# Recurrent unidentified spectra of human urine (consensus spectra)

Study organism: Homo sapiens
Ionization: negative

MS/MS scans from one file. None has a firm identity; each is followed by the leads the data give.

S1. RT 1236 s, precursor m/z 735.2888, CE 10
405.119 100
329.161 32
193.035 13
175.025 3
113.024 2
Ranked ion formulas (unconfirmed): C36H47O16- (96% of fragment height). The first would be C36H48O16 as [M-H]-. Under C36H47O16-: main product ions: 405.119 C20H21O9-, 329.161 C16H25O7-, 193.035 C6H9O7-. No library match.

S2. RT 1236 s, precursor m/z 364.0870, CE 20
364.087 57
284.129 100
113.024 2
Tentative composition C17H18NO6S-. Confidence 0.83.
Fragment ions: 284.129 = C17H18NO3- (SO3 lost); 364.087 = C17H18NO6S- precursor

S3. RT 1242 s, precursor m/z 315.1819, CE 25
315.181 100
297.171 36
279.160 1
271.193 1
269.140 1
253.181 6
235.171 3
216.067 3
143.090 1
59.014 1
Tentatively the lipid FA 16:2;O4 (C16H28O6, [M-H]-). Confidence 0.57.
Fragment ions: 59.014 = C2H3O2-; 235.171 = C15H23O2- (CH4O4 lost); 253.181 = C15H25O3- (CH2O3 lost); 279.160 = C16H23O4- (2 H2O lost); 297.171 = C16H25O5- (H2O lost); 315.181 = C16H27O6- precursor

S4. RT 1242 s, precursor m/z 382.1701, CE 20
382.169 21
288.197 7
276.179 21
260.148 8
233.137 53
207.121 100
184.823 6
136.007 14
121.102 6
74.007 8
Ranked ion formulas (unconfirmed): C19H28NO5S- (96% of fragment height). The first would be C19H29NO5S as [M-H]-. Under C19H28NO5S-: fragments: 288.197 C18H26NO2-, 260.148 C16H22NS-, 233.137 C15H21S-, 207.121 C13H19S-, 136.007 C3H6NO3S-, 121.102 C9H13-, 74.007 C2H4NS-. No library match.

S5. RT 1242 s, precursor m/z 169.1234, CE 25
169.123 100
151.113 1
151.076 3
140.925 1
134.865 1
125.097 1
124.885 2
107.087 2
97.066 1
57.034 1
Ion C10H17O2-, likely [M-H]- of C10H18O2; structure open.

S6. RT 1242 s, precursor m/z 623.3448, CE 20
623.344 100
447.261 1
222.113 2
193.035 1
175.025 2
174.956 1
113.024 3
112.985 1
Tentative composition C33H51O11-. Confidence 0.65.
Fragment ions: 113.024 = C5H5O3-; 175.025 = C6H7O6-; 193.035 = C6H9O7-; 447.261 = C22H39O9-; 623.344 = C33H51O11- precursor

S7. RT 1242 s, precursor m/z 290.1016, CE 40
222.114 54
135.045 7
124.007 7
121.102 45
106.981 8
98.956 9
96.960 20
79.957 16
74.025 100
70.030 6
Low-mass fragments fit 121.102 C9H13-, 74.025 C2H4NO2-, 70.030 C3H4NO-. No formula scored well. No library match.

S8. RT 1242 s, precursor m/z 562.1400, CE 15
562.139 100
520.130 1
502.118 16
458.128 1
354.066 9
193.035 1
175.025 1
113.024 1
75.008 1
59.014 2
Mass differences fit C2H4O2 to 502.118. Low-mass fragments fit 113.024 C5H5O3-, 75.008 C2H3O3-, 59.014 C2H3O2-. Ranked ion formulas (unconfirmed): C26H28NO11S- (100% of fragment height). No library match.

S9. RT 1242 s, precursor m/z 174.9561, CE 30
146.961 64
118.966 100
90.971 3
Reads as calcium adduct ion (CaC3H3O6-). Confidence 0.89.

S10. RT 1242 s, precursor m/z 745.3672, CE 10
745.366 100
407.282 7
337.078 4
The ion is C36H57O16-. Likely class: Steroids and steroid derivatives. Confidence 0.98.
Fragment ions: 337.078 = C12H17O11-; 407.282 = C24H39O5-; 745.366 = C36H57O16- precursor

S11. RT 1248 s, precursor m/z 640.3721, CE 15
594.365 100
Tentative composition C33H54NO11-. Confidence 0.88.
Fragment ions: 594.365 = C32H52NO9- (CH2O2 lost)

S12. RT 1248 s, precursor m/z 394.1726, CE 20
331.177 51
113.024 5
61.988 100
Ranked ion formulas (unconfirmed): C16H28NO10- (81% of fragment height). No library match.

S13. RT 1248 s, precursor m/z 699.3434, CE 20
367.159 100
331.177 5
Ranked ion formulas (unconfirmed): C31H55O17- (100% of fragment height); C38H51O12- (100% of fragment height). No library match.

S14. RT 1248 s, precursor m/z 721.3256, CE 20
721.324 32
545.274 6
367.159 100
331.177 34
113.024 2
Ranked ion formulas (unconfirmed): C40H49O12- (100% of fragment height); C33H53O17- (100% of fragment height). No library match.

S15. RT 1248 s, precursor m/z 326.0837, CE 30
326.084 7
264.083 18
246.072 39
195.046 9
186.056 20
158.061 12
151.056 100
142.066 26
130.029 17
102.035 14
Ranked ion formulas (unconfirmed): C18H13FNO4- (98% of fragment height). The first would be C18H14FNO4 as [M-H]-. Under C18H13FNO4-: fragment formulas: 264.083 C17H11FNO-, 246.072 C17H9FN-, 158.061 C10H8NO-, 142.066 C10H8N-, 102.035 C7H4N-. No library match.

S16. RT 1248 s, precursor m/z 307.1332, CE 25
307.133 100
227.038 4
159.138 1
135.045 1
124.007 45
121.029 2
Ranked ion formulas (unconfirmed): C12H23N2O5S- (78% of fragment height). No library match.

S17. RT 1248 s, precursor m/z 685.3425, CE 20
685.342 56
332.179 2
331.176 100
Tentative composition C34H53O14-. Another ion of the same compound would help confirm this. Confidence 0.60.
Fragment ions: 331.176 = C16H27O7-; 685.342 = C34H53O14- precursor

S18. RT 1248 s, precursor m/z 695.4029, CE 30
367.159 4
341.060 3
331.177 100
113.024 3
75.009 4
Ranked ion formulas (unconfirmed): C37H59O12- (100% of fragment height). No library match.

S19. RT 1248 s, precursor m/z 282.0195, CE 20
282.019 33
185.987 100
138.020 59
[M-H]- of C10H9N3O5S; probably N-(5-methyl-1,2-oxazol-3-yl)-4-nitrobenzenesulfonamide, Cc1cc(NS(=O)(=O)c2ccc([N+](=O)[O-])cc2)no1 or a near isomer. Likely class: Benzene and substituted derivatives. Confidence 0.80.
Structure candidates for C10H9N3O5S [M-H]-, most likely first: N-(5-methyl-1,2-oxazol-3-yl)-4-nitrobenzenesulfonamide, Cc1cc(NS(=O)(=O)c2ccc([N+](=O)[O-])cc2)no1 (0.45); CC1=NN(S(=O)(=O)c2ccc([N+](=O)[O-])cc2)C(=O)C1 (in silico) (0.04); something else (0.51)
Fragment ions: 138.020 = C6H4NO3-; 185.987 = C6H4NO4S- (C4H4N2O lost); 282.019 = C10H8N3O5S- precursor

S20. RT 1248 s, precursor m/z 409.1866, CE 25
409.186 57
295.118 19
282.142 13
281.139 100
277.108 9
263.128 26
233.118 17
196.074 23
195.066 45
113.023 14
Ion C21H29O8-, likely [M-H]- of C21H30O8; structure open. Confidence 0.86.
Fragment ions: 113.023 = C5H5O3-; 195.066 = C10H11O4-; 196.074 = C10H12O4-•; 233.118 = C14H17O3-; 263.128 = C15H19O4-; 277.108 = C15H17O5-; 281.139 = C15H21O5-; 295.118 = C15H19O6-; 409.186 = C21H29O8- precursor

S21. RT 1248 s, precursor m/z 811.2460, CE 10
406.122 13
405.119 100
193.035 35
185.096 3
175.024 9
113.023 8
Tentative composition C40H43O18-. Confidence 0.59.
Fragment ions: 113.023 = C5H5O3-; 175.024 = C6H7O6-; 193.035 = C6H9O7-; 405.119 = C20H21O9-

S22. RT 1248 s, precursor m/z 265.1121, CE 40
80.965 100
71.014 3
The ion is C11H21O5S-. Confidence 0.93.
Fragment ions: 80.965 = HO3S-

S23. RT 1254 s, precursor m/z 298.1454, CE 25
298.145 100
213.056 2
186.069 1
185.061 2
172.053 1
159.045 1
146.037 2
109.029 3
Tentatively O=C(C=CC=CC=Cc1ccc(O)c(O)c1)N1CCCCC1 (C18H21NO3, [M-H]-). Confidence 0.53.
Structure candidates for C18H21NO3 [M-H]-, most likely first: O=C(C=CC=CC=Cc1ccc(O)c(O)c1)N1CCCCC1 (0.53); something else (0.47)
Fragment ions: 109.029 = C6H5O2-; 146.037 = C9H6O2-•; 159.045 = C10H7O2-; 172.053 = C11H8O2-•; 185.061 = C12H9O2-; 186.069 = C12H10O2-•; 213.056 = C13H9O3- (C5H11N lost); 298.145 = C18H20NO3- precursor

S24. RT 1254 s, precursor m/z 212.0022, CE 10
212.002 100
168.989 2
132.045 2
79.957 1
Ion C8H6NO4S-, likely [M-H]- of C8H7NO4S; structure open. Confidence 0.90.
Structure candidates for C8H7NO4S [M-H]-, most likely first: Indoxyl sulfate, O=S(=O)(O)Oc1c[nH]c2ccccc12 (0.26); 3-oxo-1,2-dihydroindole-5-sulfonic acid, O=C1CNc2ccc(S(=O)(=O)O)cc21 (0.10); something else (0.64)
Fragment ions: 132.045 = C8H6NO- (SO3 lost); 212.002 = C8H6NO4S- precursor

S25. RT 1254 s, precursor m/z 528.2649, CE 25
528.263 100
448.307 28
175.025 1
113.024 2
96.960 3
[M-H]- of C26H43NO8S; probably glycodeoxycholic acid 3-sulfate, CC(CCC(=O)NCC(=O)O)C1CCC2C3CCC4CC(OS(=O)(=O)O)CCC4(C)C3CC(O)C12C or a near isomer. Likely class: Steroids and steroid derivatives. Confidence 0.74.
Structure candidates for C26H43NO8S [M-H]-, most likely first: CC(CCC(=O)NCC(=O)O)C1CCC2C3C(O)CC4CC(OS(=O)(=O)O)CCC4(C)C3CCC12C (0.22); glycochenodeoxycholic acid 7-sulfate, CC(CCC(=O)NCC(=O)O)C1CCC2C3C(OS(=O)(=O)O)CC4CC(O)CCC4(C)C3CCC12C (0.05); glycodeoxycholic acid 3-sulfate, CC(CCC(=O)NCC(=O)O)C1CCC2C3CCC4CC(OS(=O)(=O)O)CCC4(C)C3CC(O)C12C (0.04); something else (0.69)
Fragment ions: 96.960 = HO4S-; 113.024 = C5H5O3-; 448.307 = C26H42NO5- (SO3 lost); 528.263 = C26H42NO8S- precursor

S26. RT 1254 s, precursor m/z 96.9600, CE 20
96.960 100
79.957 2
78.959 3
Tentative composition HO4S-. Possibly formed in the source.

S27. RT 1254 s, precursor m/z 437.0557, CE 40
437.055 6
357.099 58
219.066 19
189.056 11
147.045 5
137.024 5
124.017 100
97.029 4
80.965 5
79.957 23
Mass differences fit SO3 to 357.099. Ranked ion formulas (unconfirmed): C19H17O10S- (100% of fragment height). The first would be C19H18O10S as [M-H]-. Under C19H17O10S-: main product ions: 357.099 C19H17O7-, 219.066 C12H11O4-, 189.056 C11H9O3-, 147.045 C9H7O2-, 137.024 C7H5O3-, 97.029 C5H5O2-, 80.965 HO3S-. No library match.

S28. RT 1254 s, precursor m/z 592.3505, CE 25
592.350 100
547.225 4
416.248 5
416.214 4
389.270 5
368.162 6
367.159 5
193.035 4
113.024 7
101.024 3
Tentative composition C32H50NO9-. Confidence 0.65.
Structure candidates for C32H51NO9 [M-H]-, most likely first: CC(=O)NC1C(OC2C=C3CC(O)CCC3(C)C3CCC4(C)C(C(C)CCC(=O)O)CCC4C23)OC(CO)C(O)C1O (0.31); something else (0.69)
Fragment ions: 101.024 = C4H5O3-; 113.024 = C5H5O3-; 193.035 = C6H9O7-; 389.270 = C24H37O4-; 592.350 = C32H50NO9- precursor

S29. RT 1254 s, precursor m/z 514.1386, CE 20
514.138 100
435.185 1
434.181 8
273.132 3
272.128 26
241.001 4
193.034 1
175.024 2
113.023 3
Mass differences fit SO3 to 434.181. Ranked ion formulas (unconfirmed): C22H28NO11S- (93% of fragment height). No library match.

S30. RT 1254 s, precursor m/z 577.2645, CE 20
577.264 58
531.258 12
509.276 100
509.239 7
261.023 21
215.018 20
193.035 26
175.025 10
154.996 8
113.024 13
Mass differences fit CH2O2 to 531.258. Low-mass fragments fit 113.024 C5H5O3-. No formula scored well. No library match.

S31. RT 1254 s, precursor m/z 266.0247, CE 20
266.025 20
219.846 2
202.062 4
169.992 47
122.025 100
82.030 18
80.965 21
Likely nitrososulfamethoxazole, Cc1cc(NS(=O)(=O)c2ccc(N=O)cc2)no1 (C10H9N3O4S, [M-H]-). Likely class: Benzene and substituted derivatives. Confidence 0.79.
Structure candidates for C10H9N3O4S [M-H]-, most likely first: nitrososulfamethoxazole, Cc1cc(NS(=O)(=O)c2ccc(N=O)cc2)no1 (0.79); something else (0.21)
Fragment ions: 80.965 = HO3S-; 82.030 = C4H4NO- (*c1cc(C)on1); 122.025 = C6H4NO2-; 169.992 = C6H4NO3S- (*S(=O)(=O)c1ccc(N=O)cc1); 202.062 = C10H8N3O2- (O2S lost); 266.025 = C10H8N3O4S- precursor

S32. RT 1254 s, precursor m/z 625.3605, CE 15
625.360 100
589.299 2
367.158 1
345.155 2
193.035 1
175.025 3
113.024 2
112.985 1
Ion C33H53O11-, likely [M-H]- of C33H54O11; structure open. Confidence 0.73.
Fragment ions: 113.024 = C5H5O3-; 175.025 = C6H7O6-; 193.035 = C6H9O7-; 345.155 = C16H25O8-; 367.158 = C15H27O10-; 625.360 = C33H53O11- precursor

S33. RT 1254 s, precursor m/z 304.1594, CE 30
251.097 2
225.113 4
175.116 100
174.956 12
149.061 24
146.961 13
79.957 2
Mass differences fit C5H7NO3 to 175.116. Ranked ion formulas (unconfirmed): C14H26NO4S- (72% of fragment height). The first would be C14H27NO4S as [M-H]-. Under C14H26NO4S-: assigned ions: 175.116 C9H19OS-, 149.061 C9H9O2-. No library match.

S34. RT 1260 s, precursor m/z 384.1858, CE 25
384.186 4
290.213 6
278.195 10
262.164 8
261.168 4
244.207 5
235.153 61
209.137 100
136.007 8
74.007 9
Ranked ion formulas (unconfirmed): C19H30NO5S- (100% of fragment height). The first would be C19H31NO5S as [M-H]-. Under C19H30NO5S-: fragments: 290.213 C18H28NO2-, 262.164 C16H24NS-, 261.168 C17H25S-, 244.207 C17H26N-, 235.153 C15H23S-, 209.137 C13H21S-, 136.007 C3H6NO3S-, 74.007 C2H4NS-. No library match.
